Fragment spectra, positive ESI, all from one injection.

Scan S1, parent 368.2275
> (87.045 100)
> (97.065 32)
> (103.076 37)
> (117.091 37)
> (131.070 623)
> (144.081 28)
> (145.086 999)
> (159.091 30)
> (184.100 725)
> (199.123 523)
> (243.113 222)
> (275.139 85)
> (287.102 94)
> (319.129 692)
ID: Likely formula C16H30O8 ([M+NH4]+, ion C16H34NO8+). Some main peaks are unassigned, so the spectrum may be mixed. Observed at 397 s.

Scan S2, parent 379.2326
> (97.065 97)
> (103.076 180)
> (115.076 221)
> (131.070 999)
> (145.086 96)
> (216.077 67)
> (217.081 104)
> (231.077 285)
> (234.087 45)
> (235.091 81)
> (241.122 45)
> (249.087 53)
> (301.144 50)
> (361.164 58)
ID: Candidate ion formulas, none certain: C18H35O8+ (57% of fragment height). Top candidate: [M+H]+ of C18H34O8. If C18H35O8+: peaks explained: 145.086 C7H13O3+, 131.070 C6H11O3+, 115.076 C6H11O2+, 103.076 C5H11O2+, 97.065 C6H9O+. Observed at 389 s.

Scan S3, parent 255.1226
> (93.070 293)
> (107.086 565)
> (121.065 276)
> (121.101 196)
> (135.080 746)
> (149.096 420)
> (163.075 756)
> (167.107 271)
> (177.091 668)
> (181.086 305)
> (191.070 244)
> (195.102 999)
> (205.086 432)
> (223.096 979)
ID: Likely formula C13H18O5 ([M+H]+, ion C13H19O5+). Confidence 0.89. Observed at 394 s.
Assigned peaks: 93.070 C7H9+; 107.086 C8H11+; 121.065 C8H9O+; 121.101 C9H13+; 135.080 C9H11O+; 149.096 C10H13O+; 163.075 C10H11O2+ (C3H8O3 lost); 167.107 C10H15O2+ (C3H4O3 lost); 177.091 C11H13O2+ (C2H6O3 lost); 181.086 C10H13O3+ (C3H6O2 lost); 191.070 C11H11O3+ (C2H8O2 lost); 195.102 C11H15O3+ (C2H4O2 lost); 205.086 C12H13O3+ (CH6O2 lost); 223.096 C12H15O4+ (CH4O lost)

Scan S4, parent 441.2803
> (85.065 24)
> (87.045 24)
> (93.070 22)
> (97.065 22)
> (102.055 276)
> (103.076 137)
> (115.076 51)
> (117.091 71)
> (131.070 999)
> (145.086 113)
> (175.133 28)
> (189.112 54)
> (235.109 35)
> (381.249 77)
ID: Low-mass fragments fit 145.086 C7H13O3+, 131.070 C6H11O3+, 117.091 C6H13O2+, 115.076 C6H11O2+, 103.076 C5H11O2+, 102.055 C4H8NO2+. Candidate ion formulas, none certain: C19H41N2O9+ (92% of fragment height). Observed at 408 s.

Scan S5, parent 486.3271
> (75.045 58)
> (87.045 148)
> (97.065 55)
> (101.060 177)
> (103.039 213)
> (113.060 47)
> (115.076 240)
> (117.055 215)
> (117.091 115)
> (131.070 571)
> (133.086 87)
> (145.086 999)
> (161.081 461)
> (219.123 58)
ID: Likely formula C22H44O10 ([M+NH4]+, ion C22H48NO10+). Confidence 0.88. Observed at 410 s.
Possible structures for C22H44O10 [M+NH4]+ (probability): COCCOCCOCCOCCOCCOCCOCCOCCC(=O)OC(C)(C)C, p=0.17; CCCCOCCOCCOCCOCCOCCOCCOCCOCCC(=O)OC, p=0.09; CCOC(=O)CCOCCOCCOCCOCCOCCOCCOCCOC(C)C, p=0.08; none of these, p=0.66
Assigned peaks: 75.045 C3H7O2+; 87.045 C4H7O2+; 97.065 C6H9O+; 101.060 C5H9O2+; 103.039 C4H7O3+; 113.060 C6H9O2+; 115.076 C6H11O2+; 117.055 C5H9O3+; 117.091 C6H13O2+; 131.070 C6H11O3+; 133.086 C6H13O3+; 145.086 C7H13O3+; 161.081 C7H13O4+; 219.123 C10H19O5+

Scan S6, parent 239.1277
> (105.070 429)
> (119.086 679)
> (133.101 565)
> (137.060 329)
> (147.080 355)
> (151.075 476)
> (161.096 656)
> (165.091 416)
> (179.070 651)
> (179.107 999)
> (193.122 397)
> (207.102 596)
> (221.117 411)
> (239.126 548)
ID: Losses from the precursor: CH4O to 207.102, CH2O2 to 193.122, C2H4O2 to 179.107. Low-mass fragments fit 133.101 C10H13+, 119.086 C9H11+, 105.070 C8H9+. Observed at 391 s.

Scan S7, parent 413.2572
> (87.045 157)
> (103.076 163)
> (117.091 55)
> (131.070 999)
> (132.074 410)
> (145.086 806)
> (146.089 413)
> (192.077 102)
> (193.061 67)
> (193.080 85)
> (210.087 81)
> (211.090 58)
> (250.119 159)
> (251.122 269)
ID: Low-mass fragments fit 145.086 C7H13O3+, 131.070 C6H11O3+, 117.091 C6H13O2+, 103.076 C5H11O2+, 87.045 C4H7O2+. Observed at 406 s.

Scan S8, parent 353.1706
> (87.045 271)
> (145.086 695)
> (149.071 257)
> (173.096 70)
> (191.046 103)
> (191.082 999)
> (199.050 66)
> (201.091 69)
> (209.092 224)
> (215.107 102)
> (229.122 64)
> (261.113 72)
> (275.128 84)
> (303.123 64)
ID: Tentatively COc1ccc(NC(C)=O)cc1N(CCOC(C)=O)CCOC(C)=O (C17H24N2O6, [M+H]+). Confidence 0.66. Observed at 384 s.
Possible structures for C17H24N2O6 [M+H]+ (probability): COc1ccc(NC(C)=O)cc1N(CCOC(C)=O)CCOC(C)=O, p=0.66; none of these, p=0.34
Assigned peaks: 87.045 C4H7O2+; 145.086 C7H13O3+; 149.071 C8H9N2O+; 173.096 C12H13O+; 191.046 C9H7N2O3+; 191.082 C10H11N2O2+; 209.092 C10H13N2O3+; 215.107 C14H15O2+; 229.122 C15H17O2+; 261.113 C15H17O4+ (C2H8N2O2 lost); 275.128 C16H19O4+ (CH6N2O2 lost)

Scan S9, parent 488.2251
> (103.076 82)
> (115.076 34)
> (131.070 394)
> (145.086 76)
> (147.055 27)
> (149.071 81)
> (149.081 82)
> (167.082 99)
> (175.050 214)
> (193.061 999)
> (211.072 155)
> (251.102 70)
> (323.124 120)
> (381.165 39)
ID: Low-mass fragments fit 167.082 C8H11N2O2+, 149.081 C6H13O4+, 145.086 C7H13O3+, 131.070 C6H11O3+, 103.076 C5H11O2+. Observed at 408 s.

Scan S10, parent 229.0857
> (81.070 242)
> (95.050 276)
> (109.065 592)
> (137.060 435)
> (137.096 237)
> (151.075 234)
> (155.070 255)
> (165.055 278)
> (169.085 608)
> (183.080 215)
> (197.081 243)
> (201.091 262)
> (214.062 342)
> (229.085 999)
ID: Losses from the precursor: CO to 201.091. Low-mass fragments fit 109.065 C7H9O+, 95.050 C6H7O+, 81.070 C6H9+. Observed at 387 s.

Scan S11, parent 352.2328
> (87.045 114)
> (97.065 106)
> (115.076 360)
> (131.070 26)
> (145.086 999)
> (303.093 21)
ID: Likely formula C16H30O7 ([M+NH4]+, ion C16H34NO7+). Confidence 0.87. Observed at 409 s.
Assigned peaks: 87.045 C4H7O2+; 97.065 C6H9O+; 115.076 C6H11O2+; 145.086 C7H13O3+

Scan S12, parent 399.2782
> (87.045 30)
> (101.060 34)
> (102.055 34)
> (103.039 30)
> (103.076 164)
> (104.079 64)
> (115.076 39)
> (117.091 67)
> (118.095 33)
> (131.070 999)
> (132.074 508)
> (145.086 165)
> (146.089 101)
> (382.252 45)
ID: Likely formula C18H36O8 ([M+NH4]+, ion C18H40NO8+). What was isolated is the M+1 isotope of that ion. Confidence 0.81. Observed at 384 s.

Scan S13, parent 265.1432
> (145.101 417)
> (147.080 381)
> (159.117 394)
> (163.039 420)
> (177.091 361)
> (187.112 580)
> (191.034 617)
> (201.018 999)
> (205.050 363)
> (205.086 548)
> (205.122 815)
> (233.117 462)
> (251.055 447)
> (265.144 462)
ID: Ion formula C15H21O4+; adduct and structure open. Confidence 1.00. Observed at 405 s.
Assigned peaks: 145.101 C11H13+; 147.080 C10H11O+; 159.117 C12H15+; 163.039 C9H7O3+; 177.091 C11H13O2+ (C4H8O2 lost); 187.112 C13H15O+ (C2H6O3 lost); 205.086 C12H13O3+ (C3H8O lost); 205.122 C13H17O2+ (C2H4O2 lost); 233.117 C14H17O3+ (CH4O lost); 265.144 C15H21O4+ (precursor)

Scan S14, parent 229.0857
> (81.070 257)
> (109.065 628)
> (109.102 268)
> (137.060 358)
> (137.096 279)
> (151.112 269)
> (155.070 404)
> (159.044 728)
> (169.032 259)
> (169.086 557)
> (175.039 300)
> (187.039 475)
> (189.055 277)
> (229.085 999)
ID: Losses from the precursor: C3H6 to 187.039. Low-mass fragments fit 151.112 C10H15O+, 109.102 C8H13+, 109.065 C7H9O+, 81.070 C6H9+. Observed at 411 s.

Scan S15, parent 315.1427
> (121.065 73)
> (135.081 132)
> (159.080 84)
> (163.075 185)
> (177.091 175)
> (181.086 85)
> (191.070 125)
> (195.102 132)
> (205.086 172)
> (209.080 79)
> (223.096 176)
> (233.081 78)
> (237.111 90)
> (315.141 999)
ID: Losses from the precursor: C6H12O6 to 135.081. Low-mass fragments fit 159.080 C11H11O+, 135.081 C9H11O+, 121.065 C8H9O+. Observed at 393 s.

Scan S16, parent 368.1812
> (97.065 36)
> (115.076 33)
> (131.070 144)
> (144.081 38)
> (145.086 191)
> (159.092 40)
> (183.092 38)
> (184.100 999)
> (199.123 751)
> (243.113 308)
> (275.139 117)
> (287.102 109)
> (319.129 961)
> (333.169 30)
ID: Low-mass fragments fit 145.086 C7H13O3+, 131.070 C6H11O3+. Observed at 394 s.

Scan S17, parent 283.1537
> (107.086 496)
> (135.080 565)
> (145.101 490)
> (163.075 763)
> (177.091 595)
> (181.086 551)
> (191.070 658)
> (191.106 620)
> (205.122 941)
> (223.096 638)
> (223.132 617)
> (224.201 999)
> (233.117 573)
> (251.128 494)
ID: Likely formula C15H22O5 ([M+H]+, ion C15H23O5+). Confidence 0.94. Observed at 404 s.
Assigned peaks: 107.086 C8H11+; 135.080 C9H11O+; 145.101 C11H13+; 163.075 C10H11O2+; 177.091 C11H13O2+; 181.086 C10H13O3+; 191.106 C12H15O2+ (C3H8O3 lost); 205.122 C13H17O2+ (C2H6O3 lost); 233.117 C14H17O3+ (CH6O2 lost); 251.128 C14H19O4+ (CH4O lost)

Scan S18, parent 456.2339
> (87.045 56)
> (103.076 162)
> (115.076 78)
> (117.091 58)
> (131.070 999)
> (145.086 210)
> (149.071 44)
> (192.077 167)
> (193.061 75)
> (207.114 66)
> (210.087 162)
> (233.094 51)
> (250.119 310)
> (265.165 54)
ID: Candidate ion formulas, none certain: C21H34N3O8+ (96% of fragment height). Top candidate: [M+H]+ of C21H33N3O8. If C21H34N3O8+: peaks explained: 265.165 C12H25O6+, 250.119 C12H16N3O3+, 233.094 C12H13N2O3+, 210.087 C9H12N3O3+, 207.114 C11H15N2O2+, 193.061 C9H9N2O3+, 192.077 C9H10N3O2+, 149.071 C8H9N2O+, 145.086 C7H13O3+, 131.070 C6H11O3+, 117.091 C6H13O2+, 115.076 C6H11O2+, 103.076 C5H11O2+, 87.045 C4H7O2+. Observed at 381 s.

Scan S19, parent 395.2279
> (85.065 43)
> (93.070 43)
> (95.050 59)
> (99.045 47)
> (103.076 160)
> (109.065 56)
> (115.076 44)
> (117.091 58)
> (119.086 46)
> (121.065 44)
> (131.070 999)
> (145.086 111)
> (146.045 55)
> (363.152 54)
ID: Low-mass fragments fit 145.086 C7H13O3+, 131.070 C6H11O3+, 117.091 C6H13O2+, 109.065 C7H9O+, 103.076 C5H11O2+, 95.050 C6H7O+. Candidate ion formulas, none certain: C18H35O9+ (77% of fragment height). Observed at 379 s.

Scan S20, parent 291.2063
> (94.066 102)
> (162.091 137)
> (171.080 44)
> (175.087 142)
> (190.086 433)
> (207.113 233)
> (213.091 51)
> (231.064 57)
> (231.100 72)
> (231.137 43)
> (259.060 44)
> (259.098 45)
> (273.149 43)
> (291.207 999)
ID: Likely formula C17H26N2O2 ([M+H]+, ion C17H27N2O2+). Confidence 0.84. Observed at 404 s.
Assigned peaks: 94.066 C6H8N+; 162.091 C10H12NO+; 175.087 C10H11N2O+; 190.086 C11H12NO2+; 207.113 C11H15N2O2+ (C6H12 lost); 291.207 C17H27N2O2+ (precursor)

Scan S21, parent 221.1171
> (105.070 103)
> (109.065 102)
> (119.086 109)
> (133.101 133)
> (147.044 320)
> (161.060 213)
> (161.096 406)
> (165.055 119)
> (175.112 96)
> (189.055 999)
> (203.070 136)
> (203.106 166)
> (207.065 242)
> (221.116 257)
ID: Likely formula C13H16O3 ([M+H]+, ion C13H17O3+). Confidence 0.79. Observed at 398 s.
Assigned peaks: 105.070 C8H9+; 109.065 C7H9O+; 119.086 C9H11+; 133.101 C10H13+ (C3H4O3 lost); 147.044 C9H7O2+ (C4H10O lost); 161.060 C10H9O2+ (C3H8O lost); 161.096 C11H13O+ (C2H4O2 lost); 165.055 C9H9O3+ (C4H8 lost); 175.112 C12H15O+ (CH2O2 lost); 203.106 C13H15O2+ (H2O lost); 221.116 C13H17O3+ (precursor)

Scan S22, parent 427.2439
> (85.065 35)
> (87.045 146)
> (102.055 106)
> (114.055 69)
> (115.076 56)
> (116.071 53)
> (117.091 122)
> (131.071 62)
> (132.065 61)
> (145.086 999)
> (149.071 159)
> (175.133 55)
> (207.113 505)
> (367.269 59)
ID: Candidate ion formulas, none certain: C21H35N2O7+ (85% of fragment height). Top candidate: [M+H]+ of C21H34N2O7. If C21H35N2O7+: main product ions: 207.113 C11H15N2O2+, 175.133 C9H19O3+, 149.071 C8H9N2O+, 145.086 C7H13O3+, 132.065 C5H10NO3+, 131.071 C6H11O3+, 117.091 C6H13O2+, 116.071 C5H10NO2+, 115.076 C6H11O2+, 114.055 C5H8NO2+, 102.055 C4H8NO2+, 87.045 C4H7O2+. Observed at 397 s.

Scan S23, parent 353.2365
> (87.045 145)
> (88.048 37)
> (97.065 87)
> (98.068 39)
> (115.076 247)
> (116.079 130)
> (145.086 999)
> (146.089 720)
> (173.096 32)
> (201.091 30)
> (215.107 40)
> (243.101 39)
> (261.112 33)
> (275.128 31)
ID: Likely formula C16H30O7 ([M+NH4]+, ion C16H34NO7+). What was isolated is the M+1 isotope of that ion. Confidence 0.79. Observed at 412 s.

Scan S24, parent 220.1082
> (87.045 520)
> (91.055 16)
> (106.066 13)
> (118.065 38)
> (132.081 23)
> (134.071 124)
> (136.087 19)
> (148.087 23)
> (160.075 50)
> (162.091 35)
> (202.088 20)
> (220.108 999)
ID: Likely formula C11H13N3O2 ([M+H]+, ion C11H14N3O2+). Confidence 0.76. Observed at 393 s.
Assigned peaks: 87.045 C4H7O2+; 118.065 C8H8N+; 132.081 C9H10N+ (C2H4N2O2 lost); 134.071 C7H8N3+ (C4H6O2 lost); 148.087 C8H10N3+ (C3H4O2 lost); 162.091 C10H12NO+ (CH2N2O lost); 220.108 C11H14N3O2+ (precursor)

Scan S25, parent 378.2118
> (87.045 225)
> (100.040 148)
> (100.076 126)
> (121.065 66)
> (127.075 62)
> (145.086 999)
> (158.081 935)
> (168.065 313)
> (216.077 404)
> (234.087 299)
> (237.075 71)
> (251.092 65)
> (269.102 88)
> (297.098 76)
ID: Tentative composition C17H32NO8+. This spectrum alone may not be enough to confirm it. Confidence 0.60. Observed at 400 s.
Assigned peaks: 87.045 C4H7O2+; 121.065 C8H9O+; 127.075 C7H11O2+; 145.086 C7H13O3+; 158.081 C7H12NO3+; 168.065 C8H10NO3+

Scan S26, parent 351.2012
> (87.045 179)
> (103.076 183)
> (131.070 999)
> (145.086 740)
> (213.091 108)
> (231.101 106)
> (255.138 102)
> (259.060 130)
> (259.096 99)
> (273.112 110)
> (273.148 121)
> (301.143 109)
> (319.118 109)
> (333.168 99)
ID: Tentative composition C16H31O8+. Confidence 0.63. Observed at 407 s.
Assigned peaks: 87.045 C4H7O2+; 103.076 C5H11O2+; 131.070 C6H11O3+; 145.086 C7H13O3+

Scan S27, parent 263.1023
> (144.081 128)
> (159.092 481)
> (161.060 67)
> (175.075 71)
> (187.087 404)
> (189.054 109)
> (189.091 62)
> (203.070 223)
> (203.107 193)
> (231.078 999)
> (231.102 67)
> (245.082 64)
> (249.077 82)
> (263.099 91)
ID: Tentative composition C13H15N2O4+. Confidence 0.56. Observed at 401 s.
Assigned peaks: 144.081 C10H10N+; 159.092 C10H11N2+; 161.060 C10H9O2+; 175.075 C11H11O2+ (C2H4N2O2 lost); 187.087 C11H11N2O+ (C2H4O3 lost); 189.054 C11H9O3+ (C2H6N2O lost); 231.078 C12H11N2O3+ (CH4O lost)

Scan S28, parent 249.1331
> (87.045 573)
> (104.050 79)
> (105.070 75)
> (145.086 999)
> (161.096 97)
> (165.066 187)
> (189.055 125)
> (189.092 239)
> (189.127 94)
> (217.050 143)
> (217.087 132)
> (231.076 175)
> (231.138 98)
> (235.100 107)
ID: Likely formula C11H20O6 ([M+H]+, ion C11H21O6+). Confidence 0.86. Observed at 380 s.
Assigned peaks: 87.045 C4H7O2+; 105.070 C8H9+; 145.086 C7H13O3+

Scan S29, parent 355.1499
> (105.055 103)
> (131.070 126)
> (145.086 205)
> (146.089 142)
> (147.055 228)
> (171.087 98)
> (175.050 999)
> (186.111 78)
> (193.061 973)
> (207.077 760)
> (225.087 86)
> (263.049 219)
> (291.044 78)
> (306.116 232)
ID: Low-mass fragments fit 147.055 C8H7N2O+, 131.070 C6H11O3+, 105.055 C4H9O3+. Candidate ion formulas, none certain: C16H23N2O7+ (57% of fragment height). Observed at 384 s.

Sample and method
Source given for the study: environmental samples
Instrument: Q Exactive
Preparation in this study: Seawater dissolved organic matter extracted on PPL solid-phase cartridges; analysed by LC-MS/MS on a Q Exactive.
Extract: PPL solid phase extraction
Setting: coastal survey (MBHUI)
Material: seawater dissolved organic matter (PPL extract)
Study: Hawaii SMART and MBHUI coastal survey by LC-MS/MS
